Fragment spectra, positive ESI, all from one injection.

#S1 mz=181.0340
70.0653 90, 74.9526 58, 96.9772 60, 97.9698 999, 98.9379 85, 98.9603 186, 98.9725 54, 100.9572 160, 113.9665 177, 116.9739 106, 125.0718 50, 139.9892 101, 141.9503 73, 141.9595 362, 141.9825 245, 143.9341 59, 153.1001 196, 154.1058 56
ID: Reads as inorganic or metal-containing ion. RT 2.2 min.

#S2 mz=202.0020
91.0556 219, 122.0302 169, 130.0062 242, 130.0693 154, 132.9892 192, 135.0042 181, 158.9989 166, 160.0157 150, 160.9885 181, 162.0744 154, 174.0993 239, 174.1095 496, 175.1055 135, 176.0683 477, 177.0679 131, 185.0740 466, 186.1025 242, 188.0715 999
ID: Unassigned. RT 2.4 min.

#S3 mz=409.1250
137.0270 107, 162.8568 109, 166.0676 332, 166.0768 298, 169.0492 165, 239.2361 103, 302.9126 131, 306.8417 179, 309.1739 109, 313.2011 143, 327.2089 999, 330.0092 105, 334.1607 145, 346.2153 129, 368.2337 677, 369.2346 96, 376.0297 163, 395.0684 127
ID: Tentative composition C19H25N2O4S2+. A better scan would help confirm this. Much of the strong signal is not assigned to this ion. RT 2.4 min.

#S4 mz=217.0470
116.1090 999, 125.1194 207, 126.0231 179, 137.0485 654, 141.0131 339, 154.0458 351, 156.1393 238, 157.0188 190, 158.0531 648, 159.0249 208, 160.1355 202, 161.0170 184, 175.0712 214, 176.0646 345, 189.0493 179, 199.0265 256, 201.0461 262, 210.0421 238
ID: Unknown. RT 2.2 min.

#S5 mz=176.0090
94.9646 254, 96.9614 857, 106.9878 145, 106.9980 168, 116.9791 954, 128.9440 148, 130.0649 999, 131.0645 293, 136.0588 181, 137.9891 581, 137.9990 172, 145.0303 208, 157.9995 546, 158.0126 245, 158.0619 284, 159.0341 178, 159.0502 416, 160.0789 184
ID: Losses from the precursor: H2O to 157.9995. RT 2.2 min.

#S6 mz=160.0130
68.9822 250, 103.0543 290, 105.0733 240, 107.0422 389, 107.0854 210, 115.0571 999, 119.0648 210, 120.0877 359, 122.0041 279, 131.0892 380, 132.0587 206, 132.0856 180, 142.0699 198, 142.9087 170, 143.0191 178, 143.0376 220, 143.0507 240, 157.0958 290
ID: No confident match or formula. RT 2.1 min.

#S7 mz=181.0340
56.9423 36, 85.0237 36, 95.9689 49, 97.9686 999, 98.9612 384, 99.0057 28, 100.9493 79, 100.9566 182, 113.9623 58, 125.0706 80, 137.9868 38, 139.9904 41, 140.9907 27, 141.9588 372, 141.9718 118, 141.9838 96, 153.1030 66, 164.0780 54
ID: Reads as inorganic or metal-containing ion. RT 2.2 min.

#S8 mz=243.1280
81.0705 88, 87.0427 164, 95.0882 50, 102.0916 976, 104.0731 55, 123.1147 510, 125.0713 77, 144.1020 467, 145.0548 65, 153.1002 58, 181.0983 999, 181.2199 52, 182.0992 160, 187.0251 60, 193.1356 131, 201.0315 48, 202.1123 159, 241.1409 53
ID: By mass alone: 125.0713 C6H9N2O+, 102.0916 C5H12NO+, 81.0705 C6H9+. RT 2.3 min.

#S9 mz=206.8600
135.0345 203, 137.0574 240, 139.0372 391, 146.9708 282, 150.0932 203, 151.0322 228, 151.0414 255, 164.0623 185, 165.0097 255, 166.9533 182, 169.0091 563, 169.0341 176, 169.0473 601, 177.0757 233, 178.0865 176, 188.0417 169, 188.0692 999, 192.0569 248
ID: No confident match or formula. RT 2.4 min.

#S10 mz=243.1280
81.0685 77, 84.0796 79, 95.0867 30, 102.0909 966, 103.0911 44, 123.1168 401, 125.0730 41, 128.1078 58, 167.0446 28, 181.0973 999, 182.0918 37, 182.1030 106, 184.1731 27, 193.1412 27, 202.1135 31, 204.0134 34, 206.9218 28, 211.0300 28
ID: By mass alone: 128.1078 C7H14NO+. RT 2.3 min.

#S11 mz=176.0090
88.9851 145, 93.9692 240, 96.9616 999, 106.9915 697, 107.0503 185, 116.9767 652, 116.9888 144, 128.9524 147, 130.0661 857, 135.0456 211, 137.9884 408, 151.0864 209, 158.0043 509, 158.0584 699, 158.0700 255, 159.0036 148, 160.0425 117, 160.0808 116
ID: Unassigned. RT 2.2 min.

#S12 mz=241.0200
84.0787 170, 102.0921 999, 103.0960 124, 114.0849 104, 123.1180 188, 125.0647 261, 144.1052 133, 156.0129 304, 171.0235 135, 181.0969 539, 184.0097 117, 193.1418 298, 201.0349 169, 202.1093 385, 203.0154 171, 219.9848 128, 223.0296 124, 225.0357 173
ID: Not annotated. RT 2.3 min.

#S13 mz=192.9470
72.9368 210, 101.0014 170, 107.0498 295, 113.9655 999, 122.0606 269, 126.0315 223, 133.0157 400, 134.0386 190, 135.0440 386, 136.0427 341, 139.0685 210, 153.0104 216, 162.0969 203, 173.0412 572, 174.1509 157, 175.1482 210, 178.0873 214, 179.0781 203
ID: Not annotated. RT 2.3 min.

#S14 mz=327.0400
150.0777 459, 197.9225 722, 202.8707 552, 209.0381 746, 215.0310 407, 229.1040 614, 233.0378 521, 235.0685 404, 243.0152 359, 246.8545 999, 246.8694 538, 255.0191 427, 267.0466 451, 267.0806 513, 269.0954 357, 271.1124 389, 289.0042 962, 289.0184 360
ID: No confident match or formula. RT 2.3 min.

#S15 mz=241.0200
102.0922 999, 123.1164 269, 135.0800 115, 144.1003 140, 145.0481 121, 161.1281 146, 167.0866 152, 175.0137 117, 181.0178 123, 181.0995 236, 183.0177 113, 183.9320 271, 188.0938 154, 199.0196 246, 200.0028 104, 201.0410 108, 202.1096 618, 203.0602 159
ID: Not annotated. RT 2.3 min.

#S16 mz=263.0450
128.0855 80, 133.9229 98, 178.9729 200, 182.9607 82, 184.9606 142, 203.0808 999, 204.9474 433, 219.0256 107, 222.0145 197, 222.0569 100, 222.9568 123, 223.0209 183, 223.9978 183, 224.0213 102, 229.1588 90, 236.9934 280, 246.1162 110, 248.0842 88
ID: Unknown. RT 2.3 min.

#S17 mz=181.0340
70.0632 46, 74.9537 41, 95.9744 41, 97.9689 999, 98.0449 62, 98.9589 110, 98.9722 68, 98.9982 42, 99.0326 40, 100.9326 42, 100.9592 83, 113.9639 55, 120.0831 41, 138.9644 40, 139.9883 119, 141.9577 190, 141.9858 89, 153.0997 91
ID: Reads as inorganic or metal-containing ion. RT 2.2 min.

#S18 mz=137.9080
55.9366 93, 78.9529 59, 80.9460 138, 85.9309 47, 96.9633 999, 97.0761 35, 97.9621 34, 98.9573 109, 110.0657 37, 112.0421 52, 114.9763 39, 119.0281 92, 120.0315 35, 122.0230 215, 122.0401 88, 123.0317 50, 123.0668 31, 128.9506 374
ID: Reads as inorganic or metal-containing ion. RT 2.2 min.

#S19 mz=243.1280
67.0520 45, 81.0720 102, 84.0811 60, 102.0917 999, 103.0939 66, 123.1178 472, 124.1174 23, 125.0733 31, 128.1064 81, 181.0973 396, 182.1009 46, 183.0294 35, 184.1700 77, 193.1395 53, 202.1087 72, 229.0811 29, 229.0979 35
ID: By mass alone: 123.1178 C9H15+, 102.0917 C5H12NO+, 84.0811 C5H10N+. RT 2.3 min.

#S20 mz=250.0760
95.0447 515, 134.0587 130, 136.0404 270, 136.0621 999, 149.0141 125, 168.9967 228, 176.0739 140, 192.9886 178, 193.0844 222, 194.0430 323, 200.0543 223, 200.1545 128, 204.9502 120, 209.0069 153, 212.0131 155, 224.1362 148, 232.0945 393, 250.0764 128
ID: By mass alone: 136.0621 C5H6N5+. RT 2.4 min.

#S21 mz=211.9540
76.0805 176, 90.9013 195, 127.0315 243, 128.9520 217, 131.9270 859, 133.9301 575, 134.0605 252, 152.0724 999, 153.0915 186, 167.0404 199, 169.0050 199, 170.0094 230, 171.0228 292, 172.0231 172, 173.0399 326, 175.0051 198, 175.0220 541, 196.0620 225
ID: Unassigned. RT 2.2 min.

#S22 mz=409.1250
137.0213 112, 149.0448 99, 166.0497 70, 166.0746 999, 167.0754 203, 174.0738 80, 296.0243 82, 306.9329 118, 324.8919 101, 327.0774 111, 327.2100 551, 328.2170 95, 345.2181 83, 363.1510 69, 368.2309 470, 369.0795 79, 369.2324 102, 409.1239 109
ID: Tentative composition C19H25N2O4S2+. A better scan would help confirm this. RT 2.4 min.

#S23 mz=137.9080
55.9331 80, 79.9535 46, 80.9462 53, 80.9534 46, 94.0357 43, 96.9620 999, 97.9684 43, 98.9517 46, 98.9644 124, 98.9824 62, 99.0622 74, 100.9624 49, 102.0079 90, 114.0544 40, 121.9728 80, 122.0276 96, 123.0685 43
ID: Reads as inorganic or metal-containing ion. RT 2.3 min.

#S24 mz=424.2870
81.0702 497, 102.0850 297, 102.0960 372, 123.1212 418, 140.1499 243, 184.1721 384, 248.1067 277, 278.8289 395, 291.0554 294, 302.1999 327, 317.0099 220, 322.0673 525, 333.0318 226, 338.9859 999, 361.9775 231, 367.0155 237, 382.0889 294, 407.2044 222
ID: By mass alone: 81.0702 C6H9+. RT 2.4 min.

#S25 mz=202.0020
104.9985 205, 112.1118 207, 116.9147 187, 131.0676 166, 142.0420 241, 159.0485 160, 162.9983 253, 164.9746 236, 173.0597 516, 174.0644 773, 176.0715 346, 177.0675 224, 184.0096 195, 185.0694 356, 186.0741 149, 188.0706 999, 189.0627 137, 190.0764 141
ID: No confident match or formula. RT 2.4 min.

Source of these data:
Sample origin: Lecanicillium psalliotae
Mass spectrometer: Xevo TQ MS
Study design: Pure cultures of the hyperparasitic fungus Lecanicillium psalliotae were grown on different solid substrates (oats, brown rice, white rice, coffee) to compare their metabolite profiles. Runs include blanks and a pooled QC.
Medium: oats
Strain: H35
Title: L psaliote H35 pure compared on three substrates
